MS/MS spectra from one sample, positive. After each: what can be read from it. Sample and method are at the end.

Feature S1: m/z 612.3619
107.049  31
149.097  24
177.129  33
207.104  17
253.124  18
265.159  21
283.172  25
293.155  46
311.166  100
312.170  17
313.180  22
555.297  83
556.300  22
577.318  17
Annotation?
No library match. Formula candidates: C28H54NO13+ (score 0.10, explains 100%). Eluted at 449 s.

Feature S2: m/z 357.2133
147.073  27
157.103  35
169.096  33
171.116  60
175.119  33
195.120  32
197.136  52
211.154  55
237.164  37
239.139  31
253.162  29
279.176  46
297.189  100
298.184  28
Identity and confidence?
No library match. No formula scored well. Neutral losses: C2H4O2 to 297.189, C6H10O4 to 211.154. Eluted at 368 s.

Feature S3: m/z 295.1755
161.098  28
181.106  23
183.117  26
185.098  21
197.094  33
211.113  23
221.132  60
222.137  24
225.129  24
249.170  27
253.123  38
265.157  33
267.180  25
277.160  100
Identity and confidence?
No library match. No formula scored well. Neutral losses: CO to 267.180, CH2O2 to 249.170. Eluted at 408 s.

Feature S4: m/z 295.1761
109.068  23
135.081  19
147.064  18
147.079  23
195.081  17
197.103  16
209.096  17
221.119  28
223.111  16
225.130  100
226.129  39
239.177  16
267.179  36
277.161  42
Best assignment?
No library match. No formula scored well. Neutral losses: CO to 267.179. Eluted at 567 s.

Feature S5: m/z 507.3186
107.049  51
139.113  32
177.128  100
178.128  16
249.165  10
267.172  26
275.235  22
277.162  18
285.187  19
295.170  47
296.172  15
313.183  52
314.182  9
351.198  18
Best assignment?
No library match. No formula scored well. Fragments with one fitting formula: 139.113 C9H15O+. Eluted at 407 s.

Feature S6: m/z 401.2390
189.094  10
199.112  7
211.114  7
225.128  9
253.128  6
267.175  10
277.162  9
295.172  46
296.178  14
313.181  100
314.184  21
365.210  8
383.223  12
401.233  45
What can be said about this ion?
Probably not a sample metabolite as such: calcium adduct ion, CaC18H39N3O2S+. Confidence 0.55. Eluted at 411 s.

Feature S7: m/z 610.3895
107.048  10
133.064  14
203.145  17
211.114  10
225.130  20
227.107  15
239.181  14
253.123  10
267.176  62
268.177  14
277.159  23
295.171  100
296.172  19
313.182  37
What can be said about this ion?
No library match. Formula candidates: C33H57NO7P+ (score 0.17, explains 97%). Eluted at 577 s.

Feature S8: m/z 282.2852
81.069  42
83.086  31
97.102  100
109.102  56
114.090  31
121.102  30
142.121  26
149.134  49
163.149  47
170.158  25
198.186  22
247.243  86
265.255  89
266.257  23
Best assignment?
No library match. No formula scored well. Eluted at 460 s.

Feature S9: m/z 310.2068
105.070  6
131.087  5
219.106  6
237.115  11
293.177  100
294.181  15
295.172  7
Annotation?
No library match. No formula scored well. Eluted at 220 s.

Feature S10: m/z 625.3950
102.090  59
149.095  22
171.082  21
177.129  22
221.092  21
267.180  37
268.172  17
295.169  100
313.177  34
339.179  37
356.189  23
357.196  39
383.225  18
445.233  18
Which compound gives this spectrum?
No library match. No formula scored well. Eluted at 425 s.

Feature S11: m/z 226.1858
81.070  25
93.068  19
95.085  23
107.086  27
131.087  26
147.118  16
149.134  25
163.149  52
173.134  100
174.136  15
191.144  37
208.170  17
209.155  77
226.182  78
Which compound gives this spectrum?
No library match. No formula scored well. Eluted at 559 s.

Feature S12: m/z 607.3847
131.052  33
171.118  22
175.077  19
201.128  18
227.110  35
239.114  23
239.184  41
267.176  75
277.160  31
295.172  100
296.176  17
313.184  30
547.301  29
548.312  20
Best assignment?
Tentative composition C34H55O9+. Confidence 0.58. Eluted at 509 s.
Peak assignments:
  313.184: C13H29O8+
  277.160: C20H21O+
  267.176: C19H23O+
  239.114: C9H19O7+
  227.110: C8H19O7+
  201.128: C14H17O+
  171.118: C13H15+

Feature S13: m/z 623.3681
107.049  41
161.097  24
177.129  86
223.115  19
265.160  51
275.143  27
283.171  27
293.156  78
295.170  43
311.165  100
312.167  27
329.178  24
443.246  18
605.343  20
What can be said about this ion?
Tentative composition C36H51N2O7+. This ion alone may not settle the call. Confidence 0.59. Eluted at 579 s.
Peak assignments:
  311.165: C20H23O3+
  295.170: C20H23O2+
  283.171: C19H23O2+
  275.143: C20H19O+
  265.160: C19H21O+
  223.115: C9H19O6+
  177.129: C12H17O+
  161.097: C11H13O+
  107.049: C7H7O+

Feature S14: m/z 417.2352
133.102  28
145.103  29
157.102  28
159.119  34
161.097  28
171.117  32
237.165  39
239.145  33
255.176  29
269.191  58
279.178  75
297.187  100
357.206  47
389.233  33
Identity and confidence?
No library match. No formula scored well. Eluted at 360 s.

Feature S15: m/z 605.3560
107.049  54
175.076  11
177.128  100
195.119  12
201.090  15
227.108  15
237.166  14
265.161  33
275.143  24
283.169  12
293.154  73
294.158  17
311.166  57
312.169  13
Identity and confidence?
Tentative composition C37H49O7+. Confidence 0.64. Eluted at 579 s.
Peak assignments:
  311.166: C20H23O3+
  293.154: C20H21O2+
  283.169: C19H23O2+
  275.143: C20H19O+
  265.161: C19H21O+
  237.166: C18H21+
  227.108: C15H15O2+
  201.090: C13H13O2+
  177.128: C12H17O+
  175.076: C11H11O2+
  107.049: C7H7O+

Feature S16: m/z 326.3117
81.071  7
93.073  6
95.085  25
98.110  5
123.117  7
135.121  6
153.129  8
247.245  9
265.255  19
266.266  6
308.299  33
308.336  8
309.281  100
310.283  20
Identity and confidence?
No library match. No formula scored well. Neutral losses: H2O to 308.299. Fragments with one fitting formula: 123.117 C9H15+, 81.071 C6H9+. Eluted at 399 s.

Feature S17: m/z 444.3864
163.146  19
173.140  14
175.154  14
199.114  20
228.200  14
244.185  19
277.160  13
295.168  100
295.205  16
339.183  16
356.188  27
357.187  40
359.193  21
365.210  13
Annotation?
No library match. No formula scored well. Eluted at 553 s.

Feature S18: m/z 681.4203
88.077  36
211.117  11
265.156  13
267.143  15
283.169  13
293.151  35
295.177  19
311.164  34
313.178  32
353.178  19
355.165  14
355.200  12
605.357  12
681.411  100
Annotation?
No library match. No formula scored well. Fragments with one fitting formula: 88.077 C4H10NO+. Eluted at 580 s.

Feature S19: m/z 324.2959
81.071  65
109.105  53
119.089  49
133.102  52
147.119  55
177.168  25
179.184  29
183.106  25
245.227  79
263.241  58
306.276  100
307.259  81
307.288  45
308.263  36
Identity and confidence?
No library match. No formula scored well. Fragments with one fitting formula: 81.071 C6H9+. Eluted at 316 s.

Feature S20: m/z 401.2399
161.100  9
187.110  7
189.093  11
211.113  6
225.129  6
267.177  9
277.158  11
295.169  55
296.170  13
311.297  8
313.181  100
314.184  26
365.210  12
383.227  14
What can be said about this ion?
Probably not a sample metabolite as such: calcium adduct ion, CaC18H39N3O2S+. Confidence 0.55. Eluted at 454 s.

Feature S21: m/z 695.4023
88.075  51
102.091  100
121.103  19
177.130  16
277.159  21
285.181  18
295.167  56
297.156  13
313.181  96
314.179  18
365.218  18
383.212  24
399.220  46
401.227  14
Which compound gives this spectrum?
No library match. No formula scored well. Fragments with one fitting formula: 121.103 C9H13+, 88.075 C4H10NO+. Eluted at 552 s.

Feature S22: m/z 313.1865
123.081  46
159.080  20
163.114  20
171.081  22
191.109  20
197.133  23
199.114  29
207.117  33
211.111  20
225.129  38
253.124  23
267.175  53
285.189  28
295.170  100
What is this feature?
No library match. No formula scored well. Neutral losses: CO to 285.189. Eluted at 574 s.

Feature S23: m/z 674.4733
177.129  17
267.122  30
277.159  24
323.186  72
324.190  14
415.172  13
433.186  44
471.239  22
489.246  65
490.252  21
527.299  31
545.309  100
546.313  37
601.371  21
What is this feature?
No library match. Formula candidates: C36H69NO8P+ (score 0.33, explains 83%). Eluted at 549 s.

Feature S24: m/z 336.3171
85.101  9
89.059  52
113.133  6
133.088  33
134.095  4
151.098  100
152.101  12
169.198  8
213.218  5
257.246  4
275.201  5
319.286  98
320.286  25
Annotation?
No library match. No formula scored well. Fragments with one fitting formula: 113.133 C8H17+, 89.059 C4H9O2+, 85.101 C6H13+. Commonly read as 89.059 (polyethylene glycol unit), though other structures fit. Eluted at 341 s.

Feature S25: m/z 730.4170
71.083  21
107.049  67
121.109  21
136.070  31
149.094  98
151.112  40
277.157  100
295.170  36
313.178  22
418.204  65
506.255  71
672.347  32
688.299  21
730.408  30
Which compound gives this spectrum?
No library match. No formula scored well. Eluted at 565 s.

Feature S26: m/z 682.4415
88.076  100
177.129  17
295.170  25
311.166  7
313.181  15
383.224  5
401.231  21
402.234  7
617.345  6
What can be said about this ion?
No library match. Formula candidates: C37H65NO8P+ (score 0.30, explains 93%). Fragments with one fitting formula: 88.076 C4H10NO+. Eluted at 565 s.

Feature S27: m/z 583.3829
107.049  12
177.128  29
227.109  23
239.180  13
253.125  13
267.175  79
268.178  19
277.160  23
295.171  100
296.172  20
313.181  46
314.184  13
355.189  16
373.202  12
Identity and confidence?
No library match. No formula scored well. Eluted at 518 s.

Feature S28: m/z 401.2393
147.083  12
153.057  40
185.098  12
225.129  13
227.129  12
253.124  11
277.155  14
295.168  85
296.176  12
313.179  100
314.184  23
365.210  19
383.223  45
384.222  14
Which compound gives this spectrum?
Probably not a sample metabolite as such: calcium adduct ion, CaC18H39N3O2S+. Confidence 0.55. Eluted at 510 s.

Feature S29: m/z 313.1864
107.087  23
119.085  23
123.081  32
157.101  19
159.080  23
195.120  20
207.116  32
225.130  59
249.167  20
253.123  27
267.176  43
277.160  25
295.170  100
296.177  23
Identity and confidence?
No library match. Formula candidates: C17H29O3S+ (score 0.17, explains 95%). Fragments with one fitting formula: 107.087 C8H11+. Eluted at 456 s.

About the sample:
Source: Euphorbia amygdaloides
Mass spectrometer: Maxis II q-TOF
Preparation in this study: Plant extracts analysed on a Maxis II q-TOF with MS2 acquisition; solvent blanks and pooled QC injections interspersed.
Run details: material: stem
Project: Various plant parts
